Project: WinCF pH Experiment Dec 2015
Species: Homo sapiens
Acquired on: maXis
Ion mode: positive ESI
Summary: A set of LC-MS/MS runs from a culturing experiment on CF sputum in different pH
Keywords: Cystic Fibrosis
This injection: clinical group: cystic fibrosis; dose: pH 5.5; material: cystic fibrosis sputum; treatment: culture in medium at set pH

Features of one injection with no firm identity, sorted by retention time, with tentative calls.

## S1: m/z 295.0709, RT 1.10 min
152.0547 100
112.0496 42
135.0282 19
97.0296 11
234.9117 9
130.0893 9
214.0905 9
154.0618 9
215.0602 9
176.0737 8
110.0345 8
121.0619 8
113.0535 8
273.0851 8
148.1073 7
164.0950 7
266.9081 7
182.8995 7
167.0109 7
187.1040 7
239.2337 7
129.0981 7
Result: Low-mass fragments fit 148.1073 C5H14N3O2+, 112.0496 C4H6N3O+.

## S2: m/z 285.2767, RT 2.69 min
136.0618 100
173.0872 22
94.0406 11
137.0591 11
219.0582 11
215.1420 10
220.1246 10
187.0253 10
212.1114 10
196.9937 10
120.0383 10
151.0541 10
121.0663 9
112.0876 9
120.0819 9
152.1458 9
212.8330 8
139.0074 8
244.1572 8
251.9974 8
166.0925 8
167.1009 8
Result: Best ion formula, uncertain: C18H37O2+. Some main peaks are unassigned, so the spectrum may be mixed.

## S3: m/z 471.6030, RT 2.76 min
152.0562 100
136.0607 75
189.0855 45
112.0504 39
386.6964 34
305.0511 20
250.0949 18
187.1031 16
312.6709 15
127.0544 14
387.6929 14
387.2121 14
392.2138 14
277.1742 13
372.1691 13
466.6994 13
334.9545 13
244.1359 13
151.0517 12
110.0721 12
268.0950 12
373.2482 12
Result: Low-mass fragments fit 127.0544 C10H7+.

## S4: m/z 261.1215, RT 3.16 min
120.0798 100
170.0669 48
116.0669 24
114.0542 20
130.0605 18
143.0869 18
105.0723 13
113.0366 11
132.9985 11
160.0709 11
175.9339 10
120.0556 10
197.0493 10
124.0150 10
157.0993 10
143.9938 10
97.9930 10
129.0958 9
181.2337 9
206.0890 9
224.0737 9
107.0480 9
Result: C14H17N2O3+; most likely C14H16N2O3 as [M+H]+. No structure assigned. (p = 0.83).
Assigned peaks: 107.0480 C7H7O+ | 114.0542 C5H8NO2+ | 120.0556 C8H8O+• | 120.0798 C8H10N+ | 170.0669 C7H10N2O3+•
Ranked candidates for C14H16N2O3 [M+H]+: 20% cyclo(Phe-4-Hyp), O=C1C(Cc2ccccc2)N=C(O)C2CC(O)CN12 | 3% cyclo(-L-Phe-D-6-Hyp), O=C1C(Cc2ccccc2)N=C(O)C2(O)CCCN12 | 77% something else

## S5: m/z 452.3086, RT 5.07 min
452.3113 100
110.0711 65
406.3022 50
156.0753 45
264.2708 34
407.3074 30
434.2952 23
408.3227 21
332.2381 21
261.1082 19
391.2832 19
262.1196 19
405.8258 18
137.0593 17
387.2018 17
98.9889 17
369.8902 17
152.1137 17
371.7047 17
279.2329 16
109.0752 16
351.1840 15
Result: Best ion formula, uncertain: C24H42N3O5+.

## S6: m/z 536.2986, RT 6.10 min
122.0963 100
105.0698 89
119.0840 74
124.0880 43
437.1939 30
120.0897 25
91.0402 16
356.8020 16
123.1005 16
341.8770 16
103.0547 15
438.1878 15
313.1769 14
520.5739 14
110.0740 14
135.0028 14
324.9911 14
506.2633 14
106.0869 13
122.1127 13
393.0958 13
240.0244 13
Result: Low-mass fragments fit 122.0963 C8H12N+, 106.0869 C4H12NO2+, 105.0698 C8H9+, 103.0547 C8H7+.

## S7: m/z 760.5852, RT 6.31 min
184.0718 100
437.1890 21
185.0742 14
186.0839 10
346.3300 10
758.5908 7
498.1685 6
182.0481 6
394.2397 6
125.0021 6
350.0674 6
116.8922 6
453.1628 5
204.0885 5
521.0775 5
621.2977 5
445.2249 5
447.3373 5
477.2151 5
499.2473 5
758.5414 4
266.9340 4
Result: Tentatively the lipid PC 34:1 (C42H82NO8P, [M+H]+). (p = 0.62).
Assigned peaks: 184.0718 C5H15NO4P+ | 346.3300 C20H44NO3+

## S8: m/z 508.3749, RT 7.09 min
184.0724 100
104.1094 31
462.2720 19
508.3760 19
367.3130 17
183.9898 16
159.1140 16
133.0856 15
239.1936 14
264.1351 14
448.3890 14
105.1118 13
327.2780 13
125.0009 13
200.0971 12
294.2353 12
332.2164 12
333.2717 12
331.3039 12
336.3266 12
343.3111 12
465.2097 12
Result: Best ion formula, uncertain: C26H55NO6P+.

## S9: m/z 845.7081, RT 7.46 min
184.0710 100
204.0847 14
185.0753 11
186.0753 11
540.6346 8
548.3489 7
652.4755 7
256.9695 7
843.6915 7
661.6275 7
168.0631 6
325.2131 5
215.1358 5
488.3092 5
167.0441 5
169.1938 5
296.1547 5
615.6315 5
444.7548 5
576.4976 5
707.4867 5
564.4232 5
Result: Best ion formula, uncertain: C48H98N2O7P+. Likely class: Glycerophospholipids. (p = 0.75).
Assigned peaks: 167.0441 C7H7N2O3+ | 169.1938 C12H25+ | 184.0710 C9H12O4+•

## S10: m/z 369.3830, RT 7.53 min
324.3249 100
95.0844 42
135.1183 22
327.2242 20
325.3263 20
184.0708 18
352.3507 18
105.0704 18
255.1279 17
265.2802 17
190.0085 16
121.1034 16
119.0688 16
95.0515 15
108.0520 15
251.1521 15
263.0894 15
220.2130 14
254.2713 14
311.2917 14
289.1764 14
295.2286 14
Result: Best ion formula, uncertain: C23H49N2O+. This scan alone may not settle the call. Some main peaks are unassigned, so the spectrum may be mixed.

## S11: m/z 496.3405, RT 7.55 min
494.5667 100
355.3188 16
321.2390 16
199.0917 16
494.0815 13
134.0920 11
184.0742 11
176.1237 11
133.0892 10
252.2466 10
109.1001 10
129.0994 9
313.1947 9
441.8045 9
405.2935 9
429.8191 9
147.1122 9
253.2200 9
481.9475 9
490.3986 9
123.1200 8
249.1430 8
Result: Best ion formula, uncertain: C24H51NO7P+. This scan alone may not settle the call.

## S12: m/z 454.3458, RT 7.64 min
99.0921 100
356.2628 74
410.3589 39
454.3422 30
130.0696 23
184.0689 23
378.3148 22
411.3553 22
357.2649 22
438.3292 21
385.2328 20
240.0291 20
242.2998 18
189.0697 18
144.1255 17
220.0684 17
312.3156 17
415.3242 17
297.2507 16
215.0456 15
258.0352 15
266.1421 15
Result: Precursor loses CO2 to 410.3589. Low-mass fragments fit 99.0921 C5H11N2+.

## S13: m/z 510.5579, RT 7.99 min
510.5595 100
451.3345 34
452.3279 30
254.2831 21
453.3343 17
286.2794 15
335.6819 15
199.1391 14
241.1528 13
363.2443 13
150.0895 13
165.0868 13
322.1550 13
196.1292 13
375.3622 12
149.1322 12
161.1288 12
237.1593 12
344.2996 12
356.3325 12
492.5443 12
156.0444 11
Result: Best ion formula, uncertain: C34H72NO+. This scan alone may not settle the call. Some main peaks are unassigned, so the spectrum may be mixed.

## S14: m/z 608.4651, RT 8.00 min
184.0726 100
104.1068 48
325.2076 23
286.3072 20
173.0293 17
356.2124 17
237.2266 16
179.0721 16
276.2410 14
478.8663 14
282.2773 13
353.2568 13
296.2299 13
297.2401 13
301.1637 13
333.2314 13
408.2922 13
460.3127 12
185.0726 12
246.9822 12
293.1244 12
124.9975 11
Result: Best ion formula, uncertain: C32H67NO7P+. This scan alone may not settle the call.

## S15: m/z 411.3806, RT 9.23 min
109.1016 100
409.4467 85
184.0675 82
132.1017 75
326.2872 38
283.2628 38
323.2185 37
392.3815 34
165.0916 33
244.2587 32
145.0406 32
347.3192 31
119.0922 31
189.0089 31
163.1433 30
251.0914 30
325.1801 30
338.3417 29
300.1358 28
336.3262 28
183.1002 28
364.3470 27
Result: Best ion formula, uncertain: C26H51O3+. Some main peaks are unassigned, so the spectrum may be mixed.

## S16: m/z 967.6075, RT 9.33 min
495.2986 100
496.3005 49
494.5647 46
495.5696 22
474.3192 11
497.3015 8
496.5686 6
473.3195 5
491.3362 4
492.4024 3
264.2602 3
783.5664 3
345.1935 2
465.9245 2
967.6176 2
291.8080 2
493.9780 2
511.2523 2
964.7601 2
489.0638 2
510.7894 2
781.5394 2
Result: C58H90NaO6P2+; most likely C29H45O3P as [2M+Na]+. No structure assigned. Likely class: Benzene and substituted derivatives. Another ion of the same compound would help confirm this. (p = 0.88)

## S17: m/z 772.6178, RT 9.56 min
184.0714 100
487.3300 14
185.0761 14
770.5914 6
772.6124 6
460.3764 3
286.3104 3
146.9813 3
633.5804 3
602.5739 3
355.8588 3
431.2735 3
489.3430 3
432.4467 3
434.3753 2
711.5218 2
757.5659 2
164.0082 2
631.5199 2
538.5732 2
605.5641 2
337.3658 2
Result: Likely the lipid PC O-36:2 (C44H86NO7P, [M+H]+). (p = 0.75).
Assigned peaks: 184.0714 C5H15NO4P+ | 772.6124 precursor

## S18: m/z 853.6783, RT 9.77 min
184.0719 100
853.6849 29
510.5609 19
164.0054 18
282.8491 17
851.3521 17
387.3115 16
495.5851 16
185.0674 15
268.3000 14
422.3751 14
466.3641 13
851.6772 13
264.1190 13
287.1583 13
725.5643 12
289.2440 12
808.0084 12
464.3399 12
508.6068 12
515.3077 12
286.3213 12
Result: Best ion formula, uncertain: C49H94N2O7P+. This scan alone may not settle the call. (p = 0.69).
Assigned peaks: 184.0719 C5H15NO4P+ | 185.0674 C4H14N2O4P+ | 268.3000 C18H38N+ | 510.5609 C34H72NO+ | 515.3077 C27H48O7P+ | 725.5643 C46H78O4P+ | 853.6849 precursor

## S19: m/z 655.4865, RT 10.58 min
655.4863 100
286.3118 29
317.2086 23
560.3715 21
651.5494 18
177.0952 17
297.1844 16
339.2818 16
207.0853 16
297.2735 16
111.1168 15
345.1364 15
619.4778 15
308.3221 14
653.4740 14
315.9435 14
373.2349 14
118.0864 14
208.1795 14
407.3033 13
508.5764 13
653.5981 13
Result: Best ion formula, uncertain: C39H68NaO6+. This spectrum alone may not be enough to confirm it. Some main peaks are unassigned, so the spectrum may be mixed.

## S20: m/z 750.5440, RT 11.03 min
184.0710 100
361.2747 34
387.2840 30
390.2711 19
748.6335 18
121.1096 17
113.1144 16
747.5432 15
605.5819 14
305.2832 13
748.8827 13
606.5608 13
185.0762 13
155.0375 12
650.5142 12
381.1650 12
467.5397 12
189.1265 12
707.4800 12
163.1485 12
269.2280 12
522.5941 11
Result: Best ion formula, uncertain: C43H77NO7P+. This scan alone may not settle the call.

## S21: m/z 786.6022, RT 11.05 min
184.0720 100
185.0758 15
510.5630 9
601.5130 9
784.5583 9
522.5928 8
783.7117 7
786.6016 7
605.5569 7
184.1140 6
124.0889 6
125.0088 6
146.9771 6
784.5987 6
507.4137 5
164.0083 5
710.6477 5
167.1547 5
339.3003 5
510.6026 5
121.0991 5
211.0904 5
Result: Composition C44H85NO8P+; not identified further. Likely class: Glycerophospholipids. This scan alone may not settle the call. (p = 0.91).
Assigned peaks: 184.0720 C5H15NO4P+ | 507.4137 C28H60O5P+ | 522.5928 C36H76N+ | 601.5130 C39H69O4+ | 605.5569 C36H78O4P+ | 786.6016 precursor

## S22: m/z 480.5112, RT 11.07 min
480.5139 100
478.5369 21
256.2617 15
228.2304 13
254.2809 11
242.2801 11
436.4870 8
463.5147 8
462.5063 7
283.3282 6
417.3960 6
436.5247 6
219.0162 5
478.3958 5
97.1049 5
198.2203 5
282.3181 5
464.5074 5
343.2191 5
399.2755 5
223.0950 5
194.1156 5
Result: Best ion formula, uncertain: C32H66NO+.
